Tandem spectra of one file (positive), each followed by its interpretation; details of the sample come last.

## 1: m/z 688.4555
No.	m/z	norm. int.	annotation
1	688.4651	29
2	185.0763	57
3	184.0747	999
4	143.0114	26
5	125.0013	198
6	104.1085	22
7	87.1011	25
8	86.0967	258	C5H12N+
9	85.0263	27
-> Tentative composition C36H67NO9P+. Class: Glycerophospholipids. (p = 0.88). RT 222 s.

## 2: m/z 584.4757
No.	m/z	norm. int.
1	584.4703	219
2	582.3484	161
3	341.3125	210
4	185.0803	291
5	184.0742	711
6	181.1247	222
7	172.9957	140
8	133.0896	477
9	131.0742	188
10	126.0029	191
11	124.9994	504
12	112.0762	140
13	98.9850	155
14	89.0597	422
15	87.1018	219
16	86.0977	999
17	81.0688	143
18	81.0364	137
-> Low-mass fragments fit 89.0597 C4H9O2+, 86.0977 C5H12N+. RT 223 s.

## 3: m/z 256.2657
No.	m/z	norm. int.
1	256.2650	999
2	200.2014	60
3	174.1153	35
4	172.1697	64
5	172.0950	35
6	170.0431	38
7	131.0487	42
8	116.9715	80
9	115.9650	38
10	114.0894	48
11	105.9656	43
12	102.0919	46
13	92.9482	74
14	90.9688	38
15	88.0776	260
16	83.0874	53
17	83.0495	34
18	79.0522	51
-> Composition C16H34NO+; not identified further. This scan alone may not settle the call. RT 224 s.

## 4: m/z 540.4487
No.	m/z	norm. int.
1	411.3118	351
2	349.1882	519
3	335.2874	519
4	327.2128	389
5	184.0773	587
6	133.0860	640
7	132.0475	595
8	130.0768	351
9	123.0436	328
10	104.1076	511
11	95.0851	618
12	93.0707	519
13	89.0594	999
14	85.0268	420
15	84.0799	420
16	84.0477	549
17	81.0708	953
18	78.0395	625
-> Low-mass fragments fit 104.1076 C5H14NO+, 93.0707 C7H9+, 89.0594 C4H9O2+, 84.0799 C5H10N+, 81.0708 C6H9+. RT 224 s.

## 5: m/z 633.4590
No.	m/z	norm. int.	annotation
1	633.4545	940	C33H66N2O7P+ precursor
2	493.4056	49
3	491.3745	93
4	451.3545	70
5	341.3018	53
6	265.2776	49
7	184.0753	999
8	144.0920	58
9	125.0013	336
10	109.0662	140	C7H9O+
11	105.0709	46	C8H9+
12	98.9843	113	H4O4P+
13	95.0869	53	C7H11+
14	94.0770	54
15	86.0960	226	C5H12N+
16	85.0649	45	C5H9O+
17	85.0281	68	C4H5O2+
18	81.0701	123	C6H9+
-> A weak lead: LPC 25:3 or its isomer PC O-25:3, C33H62NO7P, [M+NH4]+. This scan alone may not settle the call. (p = 0.67). RT 224 s.

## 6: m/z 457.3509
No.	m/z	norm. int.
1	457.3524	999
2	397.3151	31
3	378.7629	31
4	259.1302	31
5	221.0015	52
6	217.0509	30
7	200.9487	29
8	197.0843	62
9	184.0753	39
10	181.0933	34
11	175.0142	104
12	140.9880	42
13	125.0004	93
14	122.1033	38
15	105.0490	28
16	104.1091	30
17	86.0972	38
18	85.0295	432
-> Low-mass fragments fit 86.0972 C5H12N+, 85.0295 C4H5O2+. RT 227 s.

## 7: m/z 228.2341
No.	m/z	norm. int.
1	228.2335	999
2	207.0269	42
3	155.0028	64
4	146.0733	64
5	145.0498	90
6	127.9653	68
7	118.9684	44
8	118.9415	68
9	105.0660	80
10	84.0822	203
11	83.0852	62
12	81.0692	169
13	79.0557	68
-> Tentative composition C14H30NO+. This scan alone may not settle the call. RT 228 s.

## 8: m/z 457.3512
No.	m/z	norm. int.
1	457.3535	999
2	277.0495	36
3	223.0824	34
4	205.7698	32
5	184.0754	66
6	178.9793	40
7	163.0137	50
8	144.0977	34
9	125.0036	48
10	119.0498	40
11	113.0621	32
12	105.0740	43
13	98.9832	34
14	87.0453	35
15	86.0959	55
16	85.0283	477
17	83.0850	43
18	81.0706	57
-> Low-mass fragments fit 87.0453 C4H7O2+, 86.0959 C5H12N+, 83.0850 C6H11+, 81.0706 C6H9+. RT 228 s.

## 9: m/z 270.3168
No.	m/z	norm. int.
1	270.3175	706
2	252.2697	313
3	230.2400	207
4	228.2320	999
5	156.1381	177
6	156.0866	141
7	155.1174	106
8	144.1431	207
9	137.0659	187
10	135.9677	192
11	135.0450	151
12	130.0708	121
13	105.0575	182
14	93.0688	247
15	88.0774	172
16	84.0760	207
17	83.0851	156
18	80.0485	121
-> Tentative composition C18H40N+. This scan alone may not settle the call. RT 230 s.

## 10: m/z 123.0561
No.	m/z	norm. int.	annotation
1	123.0560	999	C6H7N2O+ precursor
2	99.9875	53
3	96.0450	307	C5H6NO+
4	80.0496	901	C5H6N+
5	78.0316	138
-> [M+H]+ of C6H6N2O, probably Nicotinamide, NC(=O)c1cccnc1. This scan alone may not settle the call. (p = 0.75). RT 231 s.
Structure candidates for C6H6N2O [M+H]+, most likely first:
- Nicotinamide, NC(=O)c1cccnc1 (0.75)
- something else (0.25)

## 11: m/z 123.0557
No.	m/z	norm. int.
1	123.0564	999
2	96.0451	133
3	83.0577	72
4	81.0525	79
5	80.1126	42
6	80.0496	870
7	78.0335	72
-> Precursor loses HCN to 96.0451, HNCO to 80.0496. Formula candidates: C6H7N2O+ (68% of fragment height). Top candidate: [M+H]+ of C6H6N2O. If C6H7N2O+: assigned ions: 96.0451 C5H6NO+, 80.0496 C5H6N+, 78.0335 C5H4N+. RT 234 s.

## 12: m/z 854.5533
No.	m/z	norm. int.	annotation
1	185.0771	52
2	184.0748	999
3	125.0004	135
4	104.1065	27
5	86.0964	194	C5H12N+
-> A weak lead: PC 38:6;O3, C46H80NO11P, [M+H]+. (p = 0.64). RT 238 s.

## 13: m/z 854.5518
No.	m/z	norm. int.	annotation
1	854.5597	24	C46H81NO11P+ precursor
2	185.0789	70
3	184.0744	999
4	125.0000	135
5	104.1075	22
6	86.0965	173	C5H12N+
-> A weak lead: PC 38:6;O3, C46H80NO11P, [M+H]+. (p = 0.64). RT 242 s.

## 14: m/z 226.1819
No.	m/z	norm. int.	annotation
1	226.1845	269
2	203.8814	229
3	191.1454	188
4	163.1521	152
5	157.1689	179
6	142.0890	143
7	126.0884	152
8	121.1025	287	C9H13+
9	116.9715	300
10	107.0836	139
11	105.0472	125
12	102.9585	143
13	97.1017	170	C7H13+
14	95.0522	282
15	83.0847	273	C6H11+
16	81.0711	999	C6H9+
17	79.0536	524	C6H7+
18	77.0388	143	C6H5+
-> Composition C13H24NO2+; not identified further. This scan alone may not settle the call. (p = 0.96). RT 243 s.

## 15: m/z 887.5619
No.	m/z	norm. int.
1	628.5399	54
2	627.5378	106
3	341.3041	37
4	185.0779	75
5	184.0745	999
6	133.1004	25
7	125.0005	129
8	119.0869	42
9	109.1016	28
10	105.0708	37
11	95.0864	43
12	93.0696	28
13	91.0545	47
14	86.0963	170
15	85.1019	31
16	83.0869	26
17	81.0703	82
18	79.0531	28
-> Low-mass fragments fit 86.0963 C5H12N+, 81.0703 C6H9+. RT 248 s.

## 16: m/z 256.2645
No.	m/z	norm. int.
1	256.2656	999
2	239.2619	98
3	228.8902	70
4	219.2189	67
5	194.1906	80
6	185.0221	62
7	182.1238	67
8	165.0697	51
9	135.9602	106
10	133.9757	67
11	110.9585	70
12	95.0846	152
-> Composition C16H34NO+; not identified further. This scan alone may not settle the call. RT 253 s.

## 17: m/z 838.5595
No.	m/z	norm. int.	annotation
1	185.0777	51
2	184.0744	999
3	125.0005	190
4	104.1074	28
5	86.0963	207	C5H12N+
6	81.0704	25
-> Tentative composition C44H82NNaO10P+. Class: Glycerophospholipids. Another ion of the same compound would help confirm this. (p = 0.75). RT 254 s.

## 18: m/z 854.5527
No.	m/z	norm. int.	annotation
1	185.0757	41
2	184.0744	999
3	125.0002	165
4	86.0971	216	C5H12N+
-> A weak lead: PC 38:6;O3, C46H80NO11P, [M+H]+. (p = 0.64). RT 254 s.

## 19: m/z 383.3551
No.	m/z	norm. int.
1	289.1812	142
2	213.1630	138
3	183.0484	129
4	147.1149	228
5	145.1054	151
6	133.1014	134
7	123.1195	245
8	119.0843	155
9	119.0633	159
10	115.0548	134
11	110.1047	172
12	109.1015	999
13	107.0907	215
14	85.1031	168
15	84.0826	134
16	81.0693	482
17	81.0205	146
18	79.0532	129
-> Low-mass fragments fit 115.0548 C9H7+, 109.1015 C8H13+. RT 255 s.

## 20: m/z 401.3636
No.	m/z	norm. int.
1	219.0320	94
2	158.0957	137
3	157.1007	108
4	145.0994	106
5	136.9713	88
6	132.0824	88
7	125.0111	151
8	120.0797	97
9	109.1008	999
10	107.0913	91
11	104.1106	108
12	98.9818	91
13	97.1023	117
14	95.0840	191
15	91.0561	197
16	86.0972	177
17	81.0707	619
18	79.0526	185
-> Low-mass fragments fit 97.1023 C7H13+, 86.0972 C5H12N+, 81.0707 C6H9+. Formula candidates: C25H45N4+ (57% of fragment height). RT 255 s.

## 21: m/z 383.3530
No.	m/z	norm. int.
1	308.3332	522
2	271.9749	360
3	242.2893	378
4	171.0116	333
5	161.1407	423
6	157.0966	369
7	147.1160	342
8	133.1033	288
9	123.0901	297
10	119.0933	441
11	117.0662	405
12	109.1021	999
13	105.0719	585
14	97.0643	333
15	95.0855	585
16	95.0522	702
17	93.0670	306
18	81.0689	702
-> Tentative composition C24H47O3+. RT 257 s.

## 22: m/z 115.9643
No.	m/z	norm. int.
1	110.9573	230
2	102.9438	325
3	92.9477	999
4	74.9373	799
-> Reads as inorganic or metal-containing ion. (p = 0.80). RT 258 s.

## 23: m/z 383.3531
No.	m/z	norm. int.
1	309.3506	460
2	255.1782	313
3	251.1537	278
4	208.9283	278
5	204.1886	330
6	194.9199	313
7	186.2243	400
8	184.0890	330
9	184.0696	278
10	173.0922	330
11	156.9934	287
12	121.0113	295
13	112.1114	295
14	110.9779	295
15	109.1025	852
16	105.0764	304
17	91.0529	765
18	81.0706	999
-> Precursor loses C2H2O3 to 309.3506. Low-mass fragments fit 112.1114 C7H14N+, 109.1025 C8H13+, 81.0706 C6H9+. RT 258 s.

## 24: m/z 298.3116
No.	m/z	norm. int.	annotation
1	298.3104	999	C19H40NO+ precursor
2	296.2967	87
3	282.2837	70
4	257.2648	54
5	256.2647	653	C16H34NO+
6	252.1766	40
7	238.2482	40
8	215.0710	47
9	209.1584	45
10	174.9307	47
11	174.1319	77
12	136.0762	54
13	135.1182	54	C10H15+
14	130.1270	50
15	116.1120	57
16	105.1112	62
17	80.0569	55
18	79.0549	45	C6H7+
-> Ion C19H40NO+, likely [M+H]+ of C19H39NO; structure open. (p = 0.83). RT 259 s.
Structure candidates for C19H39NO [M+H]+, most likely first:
- Hexadecanoic acid propylamide, CCCCCCCCCCCCCCCC(=O)NCCC (0.39)
- something else (0.61)

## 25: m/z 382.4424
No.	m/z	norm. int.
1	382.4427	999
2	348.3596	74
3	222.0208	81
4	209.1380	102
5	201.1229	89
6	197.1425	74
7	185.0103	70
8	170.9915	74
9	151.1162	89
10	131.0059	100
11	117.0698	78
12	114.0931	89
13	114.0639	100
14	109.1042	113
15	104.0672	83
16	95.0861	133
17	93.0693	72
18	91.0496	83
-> Low-mass fragments fit 114.0931 C6H12NO+, 95.0861 C7H11+. RT 259 s.

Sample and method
Sample origin: Mus musculus
MS platform: maXis
Material: heart tissue
Health: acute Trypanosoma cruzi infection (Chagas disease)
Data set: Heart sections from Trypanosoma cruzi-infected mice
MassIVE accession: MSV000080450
